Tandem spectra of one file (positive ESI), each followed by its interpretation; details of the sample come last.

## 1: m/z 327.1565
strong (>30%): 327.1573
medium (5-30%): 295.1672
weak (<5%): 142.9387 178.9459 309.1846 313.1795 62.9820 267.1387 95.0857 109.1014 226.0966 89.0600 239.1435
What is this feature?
Tentative composition C18H24NaO4+. A better scan would help confirm this. It comes off at 1161 s.

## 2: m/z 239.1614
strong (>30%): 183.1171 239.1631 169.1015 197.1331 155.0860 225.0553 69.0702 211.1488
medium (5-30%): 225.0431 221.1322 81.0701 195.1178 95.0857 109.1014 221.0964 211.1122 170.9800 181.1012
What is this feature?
Low-mass fragments fit 69.0702 C5H9+. It comes off at 1161 s.

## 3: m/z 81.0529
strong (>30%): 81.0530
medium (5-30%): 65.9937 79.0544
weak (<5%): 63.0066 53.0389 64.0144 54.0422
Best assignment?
Tentative composition C5H6N+. The selected precursor is its M+1 isotope peak. It comes off at 1161 s.

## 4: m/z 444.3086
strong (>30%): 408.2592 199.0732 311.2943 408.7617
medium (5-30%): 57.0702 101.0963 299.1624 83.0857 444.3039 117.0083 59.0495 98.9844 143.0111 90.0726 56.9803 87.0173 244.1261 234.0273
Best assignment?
Tentative composition C20H47NO7P+. A better scan would help confirm this. It comes off at 1162 s.

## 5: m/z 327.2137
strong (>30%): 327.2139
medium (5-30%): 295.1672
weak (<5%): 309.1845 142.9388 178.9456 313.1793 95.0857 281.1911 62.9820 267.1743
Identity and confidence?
Tentative composition C16H32NaO5+. This ion alone may not settle the call. It comes off at 1162 s.

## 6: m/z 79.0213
strong (>30%): 79.0213 [C2H7OS+ precursor] 63.9979
medium (5-30%): 61.0109 [C2H5S+ (loss of H2O)] 62.0187
weak (<5%): 62.9901
What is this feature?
[M+H]+ of C2H6OS: Dimethyl sulfoxide, C[S+](C)[O-]. It comes off at 1162 s.
Structure candidates for C2H6OS [M+H]+, most likely first: Dimethyl sulfoxide, C[S+](C)[O-] (90%) | something else (10%)

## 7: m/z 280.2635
strong (>30%): 95.0857 [C7H11+] 245.2265 [C18H29+ (loss of H2O + NH3)] 263.2370 [C18H31O+ (loss of NH3)] 81.0700 [C6H9+] 109.1013 [C8H13+] 83.0856 [C6H11+] 280.2635 [C18H34NO+ precursor] 97.1013 [C7H13+] 69.0700 [C5H9+] 123.1169 [C9H15+] 133.1013 [C10H13+] 67.0544 [C5H7+] 121.1013 [C9H13+] 161.1326 57.0701 [C4H9+] 135.1169 [C10H15+] 149.1327 [C11H17+]
medium (5-30%): 147.1169 [C11H15+]
What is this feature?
The ion is C18H34NO+. Likely class: Fatty Acyls. It comes off at 1163 s.

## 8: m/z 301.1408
strong (>30%): 143.0857 [C11H11+] 157.1014 [C12H13+]
medium (5-30%): 241.1588 171.1169 [C13H15+] 301.1411 [C16H22NaO4+ precursor] 213.1639 171.0806 [C12H11O+] 69.0700 [C5H9+] 119.0857 [C9H11+]
weak (<5%): 223.1482 187.1119 [C13H15O+] 173.0964 [C12H13O+] 129.0699 [C10H9+] 227.1428 185.0966 269.1528 105.0701 283.1682
Best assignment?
Tentative composition C16H22NaO4+. A better scan would help confirm this. It comes off at 1164 s.

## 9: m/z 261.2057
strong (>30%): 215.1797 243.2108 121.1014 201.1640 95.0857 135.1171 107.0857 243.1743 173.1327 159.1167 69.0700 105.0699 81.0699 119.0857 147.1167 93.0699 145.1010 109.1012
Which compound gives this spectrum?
Low-mass fragments fit 69.0700 C5H9+. It comes off at 1164 s.

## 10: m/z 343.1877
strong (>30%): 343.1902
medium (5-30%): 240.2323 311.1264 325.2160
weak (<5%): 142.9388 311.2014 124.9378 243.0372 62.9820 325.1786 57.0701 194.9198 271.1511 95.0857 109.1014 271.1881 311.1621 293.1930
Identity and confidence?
Tentative composition C14H32O7P+. This spectrum alone may not be enough to confirm it. It comes off at 1164 s.

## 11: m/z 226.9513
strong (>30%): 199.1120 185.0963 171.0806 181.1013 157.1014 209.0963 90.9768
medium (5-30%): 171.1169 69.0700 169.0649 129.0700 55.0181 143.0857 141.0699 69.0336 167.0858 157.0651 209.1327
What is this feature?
Likely salt cluster ion: C3HO4F3Na3+. A better scan would help confirm this. It comes off at 1166 s.

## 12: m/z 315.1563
strong (>30%): 187.1121 [C13H15O+] 315.1565 [C17H24NaO4+ precursor] 178.9460
medium (5-30%): 269.1903 297.1845 189.0164 [C8H6NaO4+] 227.1431 [C16H19O+ (loss of CH5NaO3)] 171.0052 283.1688 199.1118 [C14H15O+] 95.0857 [C7H11+] 109.1013 [C8H13+] 121.1014 [C9H13+] 255.1740 62.9819 301.1805 227.1796 297.2213
What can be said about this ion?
C17H24NaO4+; most likely C17H24O4 as [M+Na]+. No structure assigned. A better scan would help confirm this. It comes off at 1168 s.

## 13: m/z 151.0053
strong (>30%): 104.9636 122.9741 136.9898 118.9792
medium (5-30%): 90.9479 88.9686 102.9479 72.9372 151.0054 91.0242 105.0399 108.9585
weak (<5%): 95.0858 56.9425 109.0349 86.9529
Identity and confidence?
Likely iron adduct ion: FeC3H11O3+. It comes off at 1169 s.

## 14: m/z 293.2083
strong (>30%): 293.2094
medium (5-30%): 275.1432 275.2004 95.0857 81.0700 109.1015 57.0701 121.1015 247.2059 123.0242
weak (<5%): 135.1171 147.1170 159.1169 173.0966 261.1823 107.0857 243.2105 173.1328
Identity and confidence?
Mass differences fit CH4O to 261.1823. Low-mass fragments fit 109.1015 C8H13+, 95.0857 C7H11+, 81.0700 C6H9+, 57.0701 C4H9+. It comes off at 1171 s.

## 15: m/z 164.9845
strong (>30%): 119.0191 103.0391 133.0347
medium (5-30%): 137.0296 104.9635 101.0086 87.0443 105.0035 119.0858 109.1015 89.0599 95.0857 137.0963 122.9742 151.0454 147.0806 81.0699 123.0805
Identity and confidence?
Mass differences fit C2H4O2 to 104.9635. It comes off at 1172 s.

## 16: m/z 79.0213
strong (>30%): 79.0213 [C2H7OS+ precursor] 63.9979
medium (5-30%): 61.0109 [C2H5S+ (loss of H2O)] 62.0187
weak (<5%): 62.9901
What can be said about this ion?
[M+H]+ of C2H6OS: Dimethyl sulfoxide, C[S+](C)[O-]. It comes off at 1173 s.
Structure candidates for C2H6OS [M+H]+, most likely first: Dimethyl sulfoxide, C[S+](C)[O-] (90%) | something else (10%)

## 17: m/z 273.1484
strong (>30%): 227.1796 255.1744 213.1276 [C15H17O+ (loss of C2H4O2)] 157.1014 [C12H13+]
medium (5-30%): 105.0700 [C8H9+] 185.1327 [C14H17+ (loss of C3H4O3)] 241.1224 [C16H17O2+ (loss of CH4O)] 143.0857 [C11H11+] 227.1069 [C15H15O2+ (loss of C2H6O)] 69.0336 [C4H5O+] 195.1171 [C15H15+ (loss of C2H6O3)] 199.1120 [C14H15O+ (loss of C3H6O2)] 171.1170 [C13H15+]
weak (<5%): 245.1904 135.0807 255.2109
What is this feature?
The ion is C17H21O3+. It comes off at 1173 s.

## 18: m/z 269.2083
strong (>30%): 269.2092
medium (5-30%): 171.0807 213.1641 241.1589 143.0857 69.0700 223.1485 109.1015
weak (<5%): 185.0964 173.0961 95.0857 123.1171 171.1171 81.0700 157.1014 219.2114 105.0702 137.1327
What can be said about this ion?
Tentative composition C14H30NaO3+. This ion alone may not settle the call. It comes off at 1174 s.

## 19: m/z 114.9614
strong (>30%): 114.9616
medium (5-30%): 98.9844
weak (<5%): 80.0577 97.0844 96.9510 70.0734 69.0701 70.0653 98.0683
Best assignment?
Mass differences fit H2O to 96.9510. It comes off at 1175 s.

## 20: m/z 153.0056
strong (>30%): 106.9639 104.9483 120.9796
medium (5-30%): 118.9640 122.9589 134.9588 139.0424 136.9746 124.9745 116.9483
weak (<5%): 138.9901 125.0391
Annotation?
Reads as inorganic or metal-containing ion. It comes off at 1175 s.

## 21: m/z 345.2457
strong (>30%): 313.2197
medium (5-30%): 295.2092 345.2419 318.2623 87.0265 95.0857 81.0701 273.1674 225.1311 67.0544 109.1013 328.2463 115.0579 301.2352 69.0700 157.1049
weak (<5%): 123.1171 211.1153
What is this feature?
Tentative formulas, best first: C19H37O3S+ 0.27. Mass differences fit CH4O to 313.2197. Low-mass fragments fit 109.1013 C8H13+, 95.0857 C7H11+, 81.0701 C6H9+, 69.0700 C5H9+, 67.0544 C5H7+. It comes off at 1175 s.

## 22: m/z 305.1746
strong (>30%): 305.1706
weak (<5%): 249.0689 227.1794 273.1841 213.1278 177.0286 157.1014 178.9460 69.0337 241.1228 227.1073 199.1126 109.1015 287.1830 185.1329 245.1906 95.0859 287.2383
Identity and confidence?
Low-mass fragments fit 157.1014 C12H13+, 109.1015 C8H13+, 95.0859 C7H11+, 69.0337 C4H5O+. It comes off at 1175 s.

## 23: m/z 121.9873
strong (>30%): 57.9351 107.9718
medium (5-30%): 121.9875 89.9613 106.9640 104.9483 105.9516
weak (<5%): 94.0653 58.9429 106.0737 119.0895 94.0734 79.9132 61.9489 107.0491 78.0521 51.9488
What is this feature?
Reads as inorganic or metal-containing ion. It comes off at 1177 s.

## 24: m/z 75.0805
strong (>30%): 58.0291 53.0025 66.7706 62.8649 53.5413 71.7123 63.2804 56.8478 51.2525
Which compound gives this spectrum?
C4H11O+; most likely C4H10O as [M+H]+. No structure assigned. It comes off at 1177 s.

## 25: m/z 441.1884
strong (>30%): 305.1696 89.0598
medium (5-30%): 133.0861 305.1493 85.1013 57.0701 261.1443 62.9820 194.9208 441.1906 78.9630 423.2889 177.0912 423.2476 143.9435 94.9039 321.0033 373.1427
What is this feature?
Tentative composition C23H30NaO7+. A better scan would help confirm this. It comes off at 1179 s.

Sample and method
Acquired on: Q Exactive HF
Method: LC-HRMS Q Exactive HF, positive mode
Material: river surface water
Setting: river, Luxembourg monitoring
Extract: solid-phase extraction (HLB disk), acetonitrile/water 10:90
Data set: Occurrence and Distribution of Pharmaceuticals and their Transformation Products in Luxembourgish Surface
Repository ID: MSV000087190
